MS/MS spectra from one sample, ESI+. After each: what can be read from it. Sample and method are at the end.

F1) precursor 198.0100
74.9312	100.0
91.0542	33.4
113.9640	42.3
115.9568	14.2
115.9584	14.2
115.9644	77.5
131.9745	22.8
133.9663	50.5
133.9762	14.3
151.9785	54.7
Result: Reads as inorganic or metal-containing ion. RT 4.5 min.

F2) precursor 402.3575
72.0902	3.3
283.2625	100.0 [C18H35O2+]
284.2663	14.2
316.3940	5.0
336.2675	4.6
402.3553	17.8 [C23H48NO4+ (precursor)]
Result: Ion formula probably C23H48NO4+. RT 6.7 min.

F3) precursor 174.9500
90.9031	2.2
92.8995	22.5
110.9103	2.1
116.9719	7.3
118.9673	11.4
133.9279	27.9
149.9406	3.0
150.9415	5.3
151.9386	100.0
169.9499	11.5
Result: Reads as inorganic or metal-containing ion. RT 11.9 min.

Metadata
Species: Rattus norvegicus
Instrument: Q Exactive
Preparation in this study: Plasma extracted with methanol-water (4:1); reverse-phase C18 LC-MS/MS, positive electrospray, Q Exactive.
Strain: Sprague-Dawley
Time: day 60
Material: blood plasma
Light cycle: normal light-dark
Treatment: prebiotic diet
Latitude and longitude as deposited: 40.10 N, 102.50 W
Method: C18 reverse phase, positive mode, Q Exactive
Extract: methanol-water (4:1)
Dataset: ONR Primary - Rat - plasma
